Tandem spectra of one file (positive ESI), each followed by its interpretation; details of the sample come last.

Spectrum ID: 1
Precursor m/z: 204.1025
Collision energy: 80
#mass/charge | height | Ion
65.0388 | 0.424 | C5H5+
92.0498 | 0.959 | C6H6N+
92.0910 | 0.277 | 
98.9134 | 0.277 | 
108.1221 | 0.274 | 
118.0658 | 0.515 | C8H8N+
120.0448 | 1.000 | C7H6NO+
130.0653 | 0.479 | C9H8N+
201.2115 | 0.342 | 
$$$$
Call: Likely formula C12H13NO2 ([M+H]+, ion C12H14NO2+). A better scan would help confirm this.

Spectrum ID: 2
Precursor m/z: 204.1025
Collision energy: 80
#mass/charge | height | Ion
67.0542 | 0.375 | C5H7+
70.0654 | 0.562 | C4H8N+
91.0544 | 0.669 | C7H7+
103.0544 | 0.579 | C8H7+
105.0702 | 0.422 | C8H9+
118.0654 | 0.491 | C8H8N+
120.0446 | 0.478 | C7H6NO+
130.0658 | 0.359 | C9H8N+
136.0623 | 1.000 | 
145.9765 | 0.344 | 
$$$$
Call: Ion formula probably C12H14NO2+.

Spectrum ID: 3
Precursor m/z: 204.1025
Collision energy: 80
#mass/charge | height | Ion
91.0544 | 0.868 | C7H7+
92.0498 | 0.825 | C6H6N+
103.0544 | 0.520 | C8H7+
105.0700 | 0.521 | C8H9+
118.0658 | 0.839 | C8H8N+
120.0448 | 1.000 | C7H6NO+
130.0655 | 0.488 | C9H8N+
146.9758 | 0.563 | 
153.8253 | 0.509 | 
153.9219 | 0.562 | 
$$$$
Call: Likely formula C12H13NO2 ([M+H]+, ion C12H14NO2+).

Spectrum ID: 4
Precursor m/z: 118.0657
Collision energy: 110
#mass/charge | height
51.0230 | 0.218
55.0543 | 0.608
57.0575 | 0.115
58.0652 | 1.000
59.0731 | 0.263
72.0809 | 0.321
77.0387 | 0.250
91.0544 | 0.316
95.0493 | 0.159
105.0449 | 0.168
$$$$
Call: Ion formula C8H8N+; adduct and structure open.

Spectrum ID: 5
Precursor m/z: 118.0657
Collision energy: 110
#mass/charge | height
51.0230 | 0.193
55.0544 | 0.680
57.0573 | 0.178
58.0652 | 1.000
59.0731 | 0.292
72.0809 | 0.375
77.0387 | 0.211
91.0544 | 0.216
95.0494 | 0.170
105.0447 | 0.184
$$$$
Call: Ion formula C8H8N+; adduct and structure open.

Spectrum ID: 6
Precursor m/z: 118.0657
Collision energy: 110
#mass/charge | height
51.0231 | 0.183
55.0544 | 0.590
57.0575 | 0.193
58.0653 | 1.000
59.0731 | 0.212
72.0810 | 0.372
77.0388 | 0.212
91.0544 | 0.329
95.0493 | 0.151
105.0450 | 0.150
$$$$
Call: Ion formula C8H8N+; adduct and structure open.

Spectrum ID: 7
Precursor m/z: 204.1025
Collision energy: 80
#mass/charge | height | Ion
68.0498 | 0.328 | C4H6N+
69.0701 | 0.745 | C5H9+
70.0654 | 0.375 | C4H8N+
91.0545 | 1.000 | C7H7+
119.0356 | 0.405 | 
130.0652 | 0.642 | C9H8N+
136.0622 | 0.823 | 
153.8228 | 0.293 | 
$$$$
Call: Ion formula probably C12H14NO2+. A better scan would help confirm this.

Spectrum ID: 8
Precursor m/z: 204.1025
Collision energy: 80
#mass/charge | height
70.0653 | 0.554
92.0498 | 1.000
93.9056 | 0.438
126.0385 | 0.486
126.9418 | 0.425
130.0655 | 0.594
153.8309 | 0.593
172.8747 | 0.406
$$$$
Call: Ion formula probably C12H14NO2+. A better scan would help confirm this. Some main peaks are unassigned, so the spectrum may be mixed.

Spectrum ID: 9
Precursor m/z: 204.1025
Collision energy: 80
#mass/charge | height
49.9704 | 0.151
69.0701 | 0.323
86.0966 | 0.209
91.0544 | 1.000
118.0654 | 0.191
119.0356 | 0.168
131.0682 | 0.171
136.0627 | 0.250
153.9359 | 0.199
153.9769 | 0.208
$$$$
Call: Ion formula probably C12H14NO2+. A better scan would help confirm this.

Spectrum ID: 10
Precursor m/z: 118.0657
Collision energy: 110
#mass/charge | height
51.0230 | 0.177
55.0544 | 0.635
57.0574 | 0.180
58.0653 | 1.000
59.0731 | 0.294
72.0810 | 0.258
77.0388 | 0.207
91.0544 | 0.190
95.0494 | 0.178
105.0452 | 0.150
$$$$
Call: Ion formula C8H8N+; adduct and structure open.

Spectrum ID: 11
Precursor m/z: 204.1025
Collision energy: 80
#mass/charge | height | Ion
54.9050 | 0.193 | 
69.0701 | 0.568 | C5H9+
86.0967 | 0.374 | 
91.0544 | 1.000 | C7H7+
115.0106 | 0.217 | 
118.0656 | 0.249 | C8H8N+
130.0656 | 0.303 | C9H8N+
136.0623 | 0.733 | 
153.9310 | 0.201 | 
178.9633 | 0.177 | 
$$$$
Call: Likely formula C12H13NO2 ([M+H]+, ion C12H14NO2+).

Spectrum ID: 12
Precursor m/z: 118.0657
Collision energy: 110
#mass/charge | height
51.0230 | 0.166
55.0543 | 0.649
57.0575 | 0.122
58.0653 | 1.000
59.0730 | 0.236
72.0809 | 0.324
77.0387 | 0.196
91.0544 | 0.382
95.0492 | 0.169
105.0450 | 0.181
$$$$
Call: Ion formula C8H8N+; adduct and structure open.

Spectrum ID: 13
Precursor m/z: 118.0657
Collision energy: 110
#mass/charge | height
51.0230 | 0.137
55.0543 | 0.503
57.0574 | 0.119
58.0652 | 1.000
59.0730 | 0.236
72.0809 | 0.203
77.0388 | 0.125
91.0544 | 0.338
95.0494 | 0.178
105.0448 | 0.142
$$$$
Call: Ion formula C8H8N+; adduct and structure open.

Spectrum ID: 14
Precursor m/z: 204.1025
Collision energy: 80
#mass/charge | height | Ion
65.0388 | 0.394 | C5H5+
70.0652 | 0.423 | C4H8N+
91.0545 | 0.446 | C7H7+
92.0498 | 1.000 | C6H6N+
93.0449 | 0.275 | 
100.9570 | 0.249 | 
103.0542 | 0.255 | C8H7+
105.0704 | 0.394 | C8H9+
120.0447 | 0.842 | C7H6NO+
136.0620 | 0.395 | 
$$$$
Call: Likely formula C12H13NO2 ([M+H]+, ion C12H14NO2+).

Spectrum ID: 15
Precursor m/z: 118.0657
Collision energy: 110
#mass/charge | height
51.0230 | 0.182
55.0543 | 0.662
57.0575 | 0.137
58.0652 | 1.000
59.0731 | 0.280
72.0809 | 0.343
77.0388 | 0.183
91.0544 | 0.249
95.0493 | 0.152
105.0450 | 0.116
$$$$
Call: Ion formula C8H8N+; adduct and structure open.

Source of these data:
Organism or sample type: Bacteroides uniformis
Acquired on: Thermo Orbitrap Exploris 480
Material: culture supernatant
Strain: strain A7
Medium: tryptic soy broth
Run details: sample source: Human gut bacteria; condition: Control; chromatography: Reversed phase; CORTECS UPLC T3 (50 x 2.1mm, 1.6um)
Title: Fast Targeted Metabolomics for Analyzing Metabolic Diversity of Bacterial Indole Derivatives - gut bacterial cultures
